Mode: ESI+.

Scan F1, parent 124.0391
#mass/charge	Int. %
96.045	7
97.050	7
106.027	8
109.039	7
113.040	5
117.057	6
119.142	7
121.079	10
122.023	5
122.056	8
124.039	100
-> C6H6NO2+; most likely C6H5NO2 as [M+H]+. No structure assigned. Retention time: 22 s.

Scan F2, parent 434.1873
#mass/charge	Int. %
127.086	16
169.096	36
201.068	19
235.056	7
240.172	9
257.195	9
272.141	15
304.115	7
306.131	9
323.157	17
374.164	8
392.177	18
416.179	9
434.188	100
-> C17H32N5O4S2+; most likely C17H31N5O4S2 as [M+H]+. No structure assigned. (p = 0.83). Retention time: 24 s.
Fragment ions: 434.188: C17H32N5O4S2+ precursor | 416.179: C17H30N5O3S2+ | 392.177: C15H30N5O3S2+ | 374.164: C15H28N5O2S2+ | 272.141: C12H22N3O2S+ | 257.195: C12H25N4O2+ | 169.096: C8H13N2O2+ | 127.086: C6H11N2O+

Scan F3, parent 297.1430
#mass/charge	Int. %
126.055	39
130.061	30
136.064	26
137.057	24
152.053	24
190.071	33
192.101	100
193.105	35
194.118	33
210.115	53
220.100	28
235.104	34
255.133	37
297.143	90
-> Ion formula probably C14H21N2O5+. This scan alone may not settle the call. Retention time: 30 s.

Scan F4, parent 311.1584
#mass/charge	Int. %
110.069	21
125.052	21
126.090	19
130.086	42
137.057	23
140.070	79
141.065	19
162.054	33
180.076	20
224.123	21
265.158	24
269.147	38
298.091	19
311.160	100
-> Precursor loses C2H2O to 269.147. Formula candidates: C15H23N2O5+ (58% of fragment height). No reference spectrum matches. Retention time: 50 s.

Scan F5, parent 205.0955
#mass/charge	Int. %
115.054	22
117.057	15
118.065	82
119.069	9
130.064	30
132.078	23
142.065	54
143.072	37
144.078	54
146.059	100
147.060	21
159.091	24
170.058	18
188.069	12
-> Tentatively Tryptophan, NC(Cc1c[nH]c2ccccc12)C(=O)O (C11H12N2O2, [M+H]+). Likely class: Indoles and derivatives. (p = 0.69). Retention time: 54 s.
Fragment ions: 188.069: C11H10NO2+ | 170.058: C11H8NO+ | 159.091: C10H11N2+ | 146.059: C9H8NO+ | 143.072: C10H9N+• | 142.065: C10H8N+ | 130.064: C9H8N+ | 118.065: C8H8N+ | 117.057: C8H7N+• | 115.054: C9H7+
Structure candidates for C11H12N2O2 [M+H]+, most likely first: 0.69 Tryptophan, NC(Cc1c[nH]c2ccccc12)C(=O)O | 0.31 other

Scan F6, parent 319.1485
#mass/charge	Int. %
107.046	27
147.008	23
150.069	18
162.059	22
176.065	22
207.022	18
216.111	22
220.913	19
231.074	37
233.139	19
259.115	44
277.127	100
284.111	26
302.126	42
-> Precursor loses H2O + NH3 to 284.111. Formula: undetermined. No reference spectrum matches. Retention time: 104 s.

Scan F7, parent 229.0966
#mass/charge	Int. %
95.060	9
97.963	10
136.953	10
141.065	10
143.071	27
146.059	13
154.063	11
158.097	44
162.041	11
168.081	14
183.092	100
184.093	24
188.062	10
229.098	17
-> C13H13N2O2+; most likely C13H12N2O2 as [M+H]+. No structure assigned. (p = 0.85). Retention time: 158 s.
Fragment ions: 229.098: C13H13N2O2+ precursor | 183.092: C12H11N2+ | 168.081: C12H10N+ | 162.041: C8H6N2O2+• | 158.097: C11H12N+ | 146.059: C9H8NO+ | 143.071: C10H9N+• | 141.065: C6H9N2O2+ | 95.060: C5H7N2+

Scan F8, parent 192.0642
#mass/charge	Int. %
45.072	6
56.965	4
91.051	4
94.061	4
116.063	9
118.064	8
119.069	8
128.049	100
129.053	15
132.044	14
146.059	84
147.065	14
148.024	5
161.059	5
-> [M+H]+ of C10H9NO3, probably (2-oxo-2,3-dihydro-1H-indol-3-yl)acetic acid, O=C(O)CC1C(O)=Nc2ccccc21. Likely class: Indoles and derivatives. (p = 0.84). Retention time: 163 s.
Fragment ions: 146.059: C9H8NO+ | 132.044: C8H6NO+ | 128.049: C9H6N+ | 118.064: C8H8N+
Structure candidates for C10H9NO3 [M+H]+, most likely first: 0.84 (2-oxo-2,3-dihydro-1H-indol-3-yl)acetic acid, O=C(O)CC1C(O)=Nc2ccccc21 | 0.16 other

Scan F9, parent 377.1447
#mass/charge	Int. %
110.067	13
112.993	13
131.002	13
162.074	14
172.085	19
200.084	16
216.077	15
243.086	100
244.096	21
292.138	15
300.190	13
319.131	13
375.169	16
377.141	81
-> Tentatively Riboflavin, Cc1cc2nc3c(=O)[nH]c(=O)nc-3n(CC(O)C(O)C(O)CO)c2cc1C (C17H20N4O6, [M+H]+). Likely class: Pteridines and derivatives. (p = 0.56). Retention time: 168 s.
Fragment ions: 377.141: C17H21N4O6+ precursor | 292.138: C15H20N2O4+• | 244.096: C14H14NO3+ | 216.077: C11H10N3O2+ | 200.084: C13H12O2+• | 172.085: C10H10N3+
Structure candidates for C17H20N4O6 [M+H]+, most likely first: 0.56 Riboflavin, Cc1cc2nc3c(=O)[nH]c(=O)nc-3n(CC(O)C(O)C(O)CO)c2cc1C | 0.12 Cc1ccc2c(nc3c(=O)[nH]c(=O)nc-3n2CC(O)C(O)C(O)CO)c1C | 0.03 Cc1cc2nc3[nH]c(=O)n(CC(O)C(O)C(O)CO)c(=O)c3nc2cc1C | 0.29 other

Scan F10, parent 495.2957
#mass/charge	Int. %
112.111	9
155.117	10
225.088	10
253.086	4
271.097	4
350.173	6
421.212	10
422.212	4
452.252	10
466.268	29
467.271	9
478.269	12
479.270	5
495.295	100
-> C28H39N4O4+; most likely C28H38N4O4 as [M+H]+. No structure assigned. Likely class: Macrolactams. (p = 0.76). Retention time: 174 s.
Fragment ions: 495.295: C28H39N4O4+ precursor | 478.269: C28H36N3O4+ | 466.268: C27H36N3O4+ | 452.252: C26H34N3O4+ | 421.212: C25H29N2O4+ | 350.173: C22H24NO3+ | 253.086: C16H13O3+ | 225.088: C13H11N3O+• | 155.117: C8H15N2O+ | 112.111: C7H14N+
Structure candidates for C28H38N4O4 [M+H]+, most likely first: 0.17 O=C1CC2NCCCNCCCCN(CCCN1)C(=O)CCc1ccc(O)c(c1)Oc1ccc2cc1 (in silico) | 0.83 other

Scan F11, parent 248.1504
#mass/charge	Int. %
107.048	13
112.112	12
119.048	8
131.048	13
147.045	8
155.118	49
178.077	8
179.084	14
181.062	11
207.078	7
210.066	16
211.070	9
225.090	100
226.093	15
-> By mass alone: 112.112 C7H14N+. Formula: undetermined. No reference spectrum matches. Retention time: 175 s.

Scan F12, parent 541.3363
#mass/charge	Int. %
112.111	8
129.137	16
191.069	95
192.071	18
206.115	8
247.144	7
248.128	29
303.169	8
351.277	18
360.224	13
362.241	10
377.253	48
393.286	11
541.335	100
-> C30H45N4O5+; most likely C30H44N4O5 as [M+H]+. No structure assigned. (p = 0.84). Retention time: 192 s.
Fragment ions: 541.335: C30H45N4O5+ precursor | 377.253: C20H33N4O3+ | 362.241: C20H32N3O3+ | 360.224: C20H30N3O3+ | 351.277: C24H35N2+ | 303.169: C17H23N2O3+ | 248.128: C14H18NO3+ | 247.144: C14H19N2O2+ | 191.069: C11H11O3+ | 129.137: C7H17N2+ | 112.111: C7H14N+

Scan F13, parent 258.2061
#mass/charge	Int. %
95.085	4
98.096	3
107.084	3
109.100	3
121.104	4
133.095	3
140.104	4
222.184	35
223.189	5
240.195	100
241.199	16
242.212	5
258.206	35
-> C14H28NO3+; most likely C14H27NO3 as [M+H]+. No structure assigned. (p = 0.89). Retention time: 197 s.
Fragment ions: 258.206: C14H28NO3+ precursor | 240.195: C14H26NO2+ | 222.184: C14H24NO+ | 95.085: C7H11+
Structure candidates for C14H27NO3 [M+H]+, most likely first: 0.12 CC1NC(CCCCCCCC(=O)O)CCC1O | 0.88 other

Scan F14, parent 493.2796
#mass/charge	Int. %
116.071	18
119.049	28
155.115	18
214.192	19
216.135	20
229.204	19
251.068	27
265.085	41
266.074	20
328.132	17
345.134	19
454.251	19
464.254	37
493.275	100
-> Tentatively O=C1C2c3cc(ccc3OC2c2ccc(O)cc2)C2CC(O)=NCCCN1CCCCNCCCN2 or a related isomer (C28H36N4O4, [M+H]+). This scan alone may not settle the call. (p = 0.51). Retention time: 200 s.
Fragment ions: 493.275: C28H37N4O4+ precursor | 464.254: C27H34N3O4+ | 345.134: C22H19NO3+• | 265.085: C17H13O3+ | 251.068: C16H11O3+ | 119.049: C8H7O+ | 116.071: C5H10NO2+
Structure candidates for C28H36N4O4 [M+H]+, most likely first: 0.31 O=C1C2c3cc(ccc3OC2c2ccc(O)cc2)C2CC(O)=NCCCN1CCCCNCCCN2 | 0.11 O=C1CC2NCCCNCCCCN(CCCN1)C(=O)C=Cc1ccc(O)c(c1)Oc1ccc2cc1 | 0.10 O=C1CC2NCCCNCCCCN(CCCN1)C(=O)C1c3c(cccc32)OC1c1ccc(O)cc1 | 0.05 O=C1CC2NCCCCNCCCN(CCCN1)C(=O)C1c3cc2ccc3OC1c1ccc(O)cc1 | 0.43 other

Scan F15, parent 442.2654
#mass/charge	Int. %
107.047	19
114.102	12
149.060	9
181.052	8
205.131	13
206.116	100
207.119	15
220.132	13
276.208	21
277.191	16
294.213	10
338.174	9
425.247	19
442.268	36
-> Ion formula probably C25H36N3O4+. This scan alone may not settle the call. (p = 0.68). Retention time: 215 s.
Fragment ions: 442.268: C25H36N3O4+ precursor | 338.174: C21H24NO3+ | 277.191: C16H25N2O2+ | 220.132: C13H18NO2+ | 206.116: C12H16NO2+ | 149.060: C9H9O2+ | 114.102: C5H12N3+ | 107.047: C5H5N3+•

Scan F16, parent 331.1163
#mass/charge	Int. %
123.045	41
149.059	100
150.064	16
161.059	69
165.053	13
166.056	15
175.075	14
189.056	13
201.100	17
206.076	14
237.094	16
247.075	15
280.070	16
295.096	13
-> C18H19O6+; most likely C18H18O6 as [M+H]+. No structure assigned. Retention time: 234 s.

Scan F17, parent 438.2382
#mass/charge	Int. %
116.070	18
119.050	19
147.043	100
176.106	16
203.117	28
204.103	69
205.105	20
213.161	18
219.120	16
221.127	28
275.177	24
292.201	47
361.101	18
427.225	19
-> [M+H]+ of C25H31N3O4, probably Dicoumaroyl Spermidine, O=C(C=Cc1ccc(O)cc1)NCCCCNCCCNC(=O)C=Cc1ccc(O)cc1. (p = 0.79). Retention time: 237 s.
Fragment ions: 292.201: C16H26N3O2+ | 275.177: C21H23+ | 221.127: C12H17N2O2+ | 203.117: C12H15N2O+ | 176.106: C11H14NO+ | 147.043: C9H7O2+ coumaroyl acylium | 116.070: C5H10NO2+
Structure candidates for C25H31N3O4 [M+H]+, most likely first: 0.79 Dicoumaroyl Spermidine, O=C(C=Cc1ccc(O)cc1)NCCCCNCCCNC(=O)C=Cc1ccc(O)cc1 | 0.21 other

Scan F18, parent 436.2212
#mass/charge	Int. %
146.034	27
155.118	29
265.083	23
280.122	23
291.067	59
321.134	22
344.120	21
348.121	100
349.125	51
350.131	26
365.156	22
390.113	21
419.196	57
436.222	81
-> Ion formula probably C25H30N3O4+. Retention time: 241 s.

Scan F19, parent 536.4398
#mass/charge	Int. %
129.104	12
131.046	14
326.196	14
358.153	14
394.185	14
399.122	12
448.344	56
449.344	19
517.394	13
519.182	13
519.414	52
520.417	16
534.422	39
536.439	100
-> Ion formula probably C31H58N3O4+. Retention time: 254 s.

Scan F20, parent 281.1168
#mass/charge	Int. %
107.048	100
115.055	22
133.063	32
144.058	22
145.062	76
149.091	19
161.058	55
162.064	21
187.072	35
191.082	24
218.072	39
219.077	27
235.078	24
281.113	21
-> By mass alone: 149.091 C5H13N2O3+, 115.055 C9H7+. Formula: undetermined. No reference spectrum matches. Retention time: 261 s.

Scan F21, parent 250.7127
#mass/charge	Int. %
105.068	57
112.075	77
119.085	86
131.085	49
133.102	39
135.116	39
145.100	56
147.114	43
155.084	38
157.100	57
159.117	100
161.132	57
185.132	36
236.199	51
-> Formula: undetermined. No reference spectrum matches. Retention time: 263 s.

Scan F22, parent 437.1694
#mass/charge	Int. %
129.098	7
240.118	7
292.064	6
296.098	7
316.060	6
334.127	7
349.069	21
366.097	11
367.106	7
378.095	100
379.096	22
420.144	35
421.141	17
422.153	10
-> Precursor loses NH3 to 420.144, C3H9N to 378.095. Formula: undetermined. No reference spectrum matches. Retention time: 272 s.

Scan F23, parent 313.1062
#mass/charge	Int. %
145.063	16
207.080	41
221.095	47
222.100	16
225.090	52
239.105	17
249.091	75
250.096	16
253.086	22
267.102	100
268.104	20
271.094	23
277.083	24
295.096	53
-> C18H17O5+; most likely C18H16O5 as [M+H]+. No structure assigned. (p = 0.87). Retention time: 274 s.
Fragment ions: 295.096: C18H15O4+ | 277.083: C18H13O3+ | 271.094: C16H15O4+ | 267.102: C17H15O3+ | 253.086: C16H13O3+ | 249.091: C17H13O2+ | 239.105: C16H15O2+ | 225.090: C15H13O2+ | 221.095: C16H13O+ | 207.080: C15H11O+ | 145.063: C10H9O+

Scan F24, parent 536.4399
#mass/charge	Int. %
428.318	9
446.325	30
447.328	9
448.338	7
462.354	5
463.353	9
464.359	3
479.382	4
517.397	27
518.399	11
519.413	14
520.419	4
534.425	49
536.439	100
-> Ion formula probably C31H58N3O4+. This scan alone may not settle the call. Retention time: 276 s.

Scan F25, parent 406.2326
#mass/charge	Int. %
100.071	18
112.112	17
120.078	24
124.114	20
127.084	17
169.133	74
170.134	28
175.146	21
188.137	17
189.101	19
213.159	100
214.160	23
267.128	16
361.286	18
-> Ion formula probably C21H32N3O5+. Retention time: 281 s.

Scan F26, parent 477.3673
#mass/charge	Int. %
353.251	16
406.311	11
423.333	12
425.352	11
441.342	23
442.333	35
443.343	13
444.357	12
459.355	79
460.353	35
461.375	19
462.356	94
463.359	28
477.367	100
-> Ion formula probably C28H49N2O4+. Retention time: 282 s.

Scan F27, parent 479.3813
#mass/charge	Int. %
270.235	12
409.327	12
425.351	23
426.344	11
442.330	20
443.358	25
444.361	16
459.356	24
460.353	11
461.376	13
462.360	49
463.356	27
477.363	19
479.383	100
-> Composition C28H51N2O4+; not identified further. This scan alone may not settle the call. Retention time: 284 s.

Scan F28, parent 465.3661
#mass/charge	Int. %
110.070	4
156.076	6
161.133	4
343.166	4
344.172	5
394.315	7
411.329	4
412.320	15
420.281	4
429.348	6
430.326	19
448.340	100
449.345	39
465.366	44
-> C27H49N2O4+; most likely C27H48N2O4 as [M+H]+. No structure assigned. Likely class: Steroids and steroid derivatives. (p = 0.72). Retention time: 290 s.
Fragment ions: 465.366: C27H49N2O4+ precursor | 448.340: C27H46NO4+ | 430.326: C27H44NO3+ | 429.348: C27H45N2O2+ | 412.320: C27H42NO2+
Structure candidates for C27H48N2O4 [M+H]+, most likely first: 0.15 CC(CCC(=O)NCCCN)C1CCC2C3C(O)C(O)C4CC(O)CCC4(C)C3CCC12C (in silico) | 0.04 CC(CCC(=O)NCCCN)C1C(O)CC2C3C(O)CC4CC(O)CCC4(C)C3CCC21C (in silico) | 0.81 other

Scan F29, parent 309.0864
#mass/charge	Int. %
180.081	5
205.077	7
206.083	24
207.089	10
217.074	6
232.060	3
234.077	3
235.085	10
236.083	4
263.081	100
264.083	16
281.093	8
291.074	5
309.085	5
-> [M+H]+ of C17H12N2O4, probably Flazin, O=C(O)c1cc2c([nH]c3ccccc32)c(-c2ccc(CO)o2)n1. Likely class: Harmala alkaloids. (p = 0.80). Retention time: 293 s.
Fragment ions: 309.085: C17H13N2O4+ precursor | 291.074: C17H11N2O3+ | 263.081: C16H11N2O2+ | 235.085: C15H11N2O+ | 217.074: C15H9N2+ | 206.083: C14H10N2+• | 180.081: C13H10N+
Structure candidates for C17H12N2O4 [M+H]+, most likely first: 0.80 Flazin, O=C(O)c1cc2c([nH]c3ccccc32)c(-c2ccc(CO)o2)n1 | 0.20 other

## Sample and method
Sample origin: Mus musculus
Acquired on: maXis
Preparation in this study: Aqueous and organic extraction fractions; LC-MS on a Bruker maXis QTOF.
Material: stool
Extract: aqueous
Title: Mouse dataset
Repository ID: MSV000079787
